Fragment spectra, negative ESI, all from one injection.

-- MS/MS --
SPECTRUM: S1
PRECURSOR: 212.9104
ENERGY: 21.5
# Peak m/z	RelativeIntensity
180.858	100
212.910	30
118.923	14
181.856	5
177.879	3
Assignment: Likely inorganic or metal-containing ion. Confidence 0.80. The spectrum may be mixed. Eluted at 1807 s.

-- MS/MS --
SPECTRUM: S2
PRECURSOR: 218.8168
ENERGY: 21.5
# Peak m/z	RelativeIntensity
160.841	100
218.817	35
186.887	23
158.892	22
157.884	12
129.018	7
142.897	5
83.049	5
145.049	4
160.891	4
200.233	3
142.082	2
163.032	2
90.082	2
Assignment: Likely inorganic or metal-containing ion. Confidence 0.80. The spectrum may be mixed. Eluted at 1805 s.

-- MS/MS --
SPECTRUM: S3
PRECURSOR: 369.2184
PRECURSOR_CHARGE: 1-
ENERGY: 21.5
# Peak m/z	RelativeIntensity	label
295.182	100	C19H23N2O- loss of C3H6O2
233.166	62	C14H21N2O- loss of C8H8O2
232.987	9
295.149	6
66.011	4
123.094	4
190.115	4
212.072	4
64.036	4
69.087	4
Assignment: Tentative composition C22H29N2O3-. A better scan would help confirm this. Confidence 0.76. Eluted at 1805 s.

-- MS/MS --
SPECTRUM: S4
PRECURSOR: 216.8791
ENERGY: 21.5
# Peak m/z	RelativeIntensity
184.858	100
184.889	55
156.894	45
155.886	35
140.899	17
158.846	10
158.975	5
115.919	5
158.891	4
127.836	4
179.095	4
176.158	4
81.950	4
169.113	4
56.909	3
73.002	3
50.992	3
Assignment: Likely inorganic or metal-containing ion. Confidence 0.80. Eluted at 1804 s.

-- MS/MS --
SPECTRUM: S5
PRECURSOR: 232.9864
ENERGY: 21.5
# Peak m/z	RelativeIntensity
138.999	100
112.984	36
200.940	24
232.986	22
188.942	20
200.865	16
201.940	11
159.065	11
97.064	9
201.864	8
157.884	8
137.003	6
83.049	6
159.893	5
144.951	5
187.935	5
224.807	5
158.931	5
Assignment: Likely inorganic or metal-containing ion. Confidence 0.80. The spectrum may be mixed. Eluted at 1806 s.

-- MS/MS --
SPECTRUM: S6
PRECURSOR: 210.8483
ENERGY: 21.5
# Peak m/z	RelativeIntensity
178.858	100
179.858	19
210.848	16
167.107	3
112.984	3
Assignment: Likely inorganic or metal-containing ion. Confidence 0.80. Eluted at 1806 s.

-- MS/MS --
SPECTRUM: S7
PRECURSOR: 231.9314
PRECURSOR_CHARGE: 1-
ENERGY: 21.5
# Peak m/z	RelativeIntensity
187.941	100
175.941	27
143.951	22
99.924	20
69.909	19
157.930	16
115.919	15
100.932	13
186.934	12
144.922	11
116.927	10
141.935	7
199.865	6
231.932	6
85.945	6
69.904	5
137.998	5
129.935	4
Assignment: Likely inorganic or metal-containing ion. Confidence 0.80. Eluted at 1819 s.

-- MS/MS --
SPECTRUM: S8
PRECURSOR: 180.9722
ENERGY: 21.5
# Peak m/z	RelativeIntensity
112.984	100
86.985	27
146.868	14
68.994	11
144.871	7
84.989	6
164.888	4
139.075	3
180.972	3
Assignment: Likely inorganic or metal-containing ion. Confidence 0.80. Eluted at 1805 s.

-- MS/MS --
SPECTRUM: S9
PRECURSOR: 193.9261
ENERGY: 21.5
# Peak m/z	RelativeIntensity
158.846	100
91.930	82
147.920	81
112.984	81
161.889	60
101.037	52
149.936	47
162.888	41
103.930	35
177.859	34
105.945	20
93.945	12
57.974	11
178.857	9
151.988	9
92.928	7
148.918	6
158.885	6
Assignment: Likely inorganic or metal-containing ion. Confidence 0.80. The spectrum may be mixed. Eluted at 1804 s.

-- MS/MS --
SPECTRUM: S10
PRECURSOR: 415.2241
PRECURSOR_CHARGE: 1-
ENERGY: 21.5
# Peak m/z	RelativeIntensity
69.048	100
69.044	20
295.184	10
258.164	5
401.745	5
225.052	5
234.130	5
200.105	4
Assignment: Tentative composition C23H31N2O5-. A better scan would help confirm this. Much of the strong signal is not assigned to this ion. Eluted at 1821 s.

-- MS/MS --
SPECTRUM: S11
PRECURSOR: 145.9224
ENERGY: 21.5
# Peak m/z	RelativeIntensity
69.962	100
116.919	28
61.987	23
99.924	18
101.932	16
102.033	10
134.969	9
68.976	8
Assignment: Likely inorganic or metal-containing ion. Confidence 0.65. Eluted at 1804 s.

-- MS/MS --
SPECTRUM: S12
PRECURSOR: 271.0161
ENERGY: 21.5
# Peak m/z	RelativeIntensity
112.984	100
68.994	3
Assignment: Likely inorganic or metal-containing ion. Confidence 0.65. Eluted at 1813 s.

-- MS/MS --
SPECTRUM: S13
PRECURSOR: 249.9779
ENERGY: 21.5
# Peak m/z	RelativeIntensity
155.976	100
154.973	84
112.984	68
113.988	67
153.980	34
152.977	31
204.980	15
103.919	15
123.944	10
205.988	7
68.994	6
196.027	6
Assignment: Likely inorganic or metal-containing ion. Confidence 0.80. The spectrum may be mixed. Eluted at 1806 s.

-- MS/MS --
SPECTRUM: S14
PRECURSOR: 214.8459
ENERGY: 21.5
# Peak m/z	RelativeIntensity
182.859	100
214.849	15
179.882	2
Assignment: Likely inorganic or metal-containing ion. A better scan would help confirm this. Confidence 0.78. The spectrum may be mixed. Eluted at 1812 s.

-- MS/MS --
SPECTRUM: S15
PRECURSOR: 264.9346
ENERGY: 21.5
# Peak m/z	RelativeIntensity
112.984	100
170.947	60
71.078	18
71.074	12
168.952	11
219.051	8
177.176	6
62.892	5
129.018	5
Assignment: Likely inorganic or metal-containing ion. Confidence 0.80. Eluted at 1817 s.

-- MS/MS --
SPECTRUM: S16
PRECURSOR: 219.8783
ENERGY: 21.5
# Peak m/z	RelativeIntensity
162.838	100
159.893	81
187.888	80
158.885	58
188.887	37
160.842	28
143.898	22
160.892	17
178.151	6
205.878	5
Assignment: Likely inorganic or metal-containing ion. Confidence 0.80. Eluted at 1814 s.

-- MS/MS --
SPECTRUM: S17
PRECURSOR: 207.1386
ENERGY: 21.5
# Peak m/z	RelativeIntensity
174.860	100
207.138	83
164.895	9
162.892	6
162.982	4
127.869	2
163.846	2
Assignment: Likely inorganic or metal-containing ion. Confidence 0.80. The spectrum may be mixed. Eluted at 1811 s.

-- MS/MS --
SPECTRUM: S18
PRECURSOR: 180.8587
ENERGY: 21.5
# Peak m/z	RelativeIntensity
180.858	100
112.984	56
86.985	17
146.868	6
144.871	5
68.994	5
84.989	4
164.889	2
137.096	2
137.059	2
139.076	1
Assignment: Likely inorganic or metal-containing ion. Confidence 0.80. The spectrum may be mixed. Eluted at 1809 s.

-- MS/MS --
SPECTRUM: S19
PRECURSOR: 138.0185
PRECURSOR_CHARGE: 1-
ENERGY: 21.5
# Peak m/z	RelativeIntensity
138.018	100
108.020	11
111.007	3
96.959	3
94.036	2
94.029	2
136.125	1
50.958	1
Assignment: Likely inorganic or metal-containing ion. A better scan would help confirm this. Confidence 0.78. Eluted at 1818 s.

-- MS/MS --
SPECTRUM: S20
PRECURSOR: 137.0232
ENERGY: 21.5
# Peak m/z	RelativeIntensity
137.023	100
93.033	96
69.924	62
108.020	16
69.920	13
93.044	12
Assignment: Likely inorganic or metal-containing ion. A better scan would help confirm this. Confidence 0.78. Eluted at 1813 s.

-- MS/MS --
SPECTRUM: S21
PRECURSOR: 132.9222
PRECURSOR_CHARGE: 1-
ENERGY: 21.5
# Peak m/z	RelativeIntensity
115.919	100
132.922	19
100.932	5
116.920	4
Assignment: Likely inorganic or metal-containing ion. A better scan would help confirm this. Confidence 0.78. Eluted at 1806 s.

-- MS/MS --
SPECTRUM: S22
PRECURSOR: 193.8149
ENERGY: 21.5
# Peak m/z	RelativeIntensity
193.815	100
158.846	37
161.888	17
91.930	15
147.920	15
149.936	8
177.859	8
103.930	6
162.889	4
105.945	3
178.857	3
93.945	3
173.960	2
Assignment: Likely inorganic or metal-containing ion. Confidence 0.80. The spectrum may be mixed. Eluted at 1820 s.

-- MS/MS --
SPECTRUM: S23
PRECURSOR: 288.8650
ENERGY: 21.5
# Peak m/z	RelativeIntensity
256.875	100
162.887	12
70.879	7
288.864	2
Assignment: Likely inorganic or metal-containing ion. A better scan would help confirm this. Confidence 0.78. Eluted at 1813 s.

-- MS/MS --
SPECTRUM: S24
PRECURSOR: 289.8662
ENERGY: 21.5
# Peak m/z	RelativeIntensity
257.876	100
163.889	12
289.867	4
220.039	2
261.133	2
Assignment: Likely inorganic or metal-containing ion. A better scan would help confirm this. Confidence 0.78. Eluted at 1814 s.

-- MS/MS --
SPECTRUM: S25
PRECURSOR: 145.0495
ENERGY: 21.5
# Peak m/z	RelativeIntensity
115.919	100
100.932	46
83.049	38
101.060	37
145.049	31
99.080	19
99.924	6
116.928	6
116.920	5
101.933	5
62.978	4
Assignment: Likely inorganic or metal-containing ion. A better scan would help confirm this. Confidence 0.78. The spectrum may be mixed. Eluted at 1815 s.

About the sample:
Organism: Solanum lycopersicum
Mass spectrometer: Thermo Q Exactive Plus Orbitrap
Sample: material: roots; treatment: hypoxia (48 h waterlogging); extract: isopropanol/chloroform/methanol lipid extraction; strain: Moneymaker; method: C30 reversed phase, negative mode; chromatography: Reversed phase; Thermo Accucore C30 (150 x 2.1mm,2.6um)
Dataset: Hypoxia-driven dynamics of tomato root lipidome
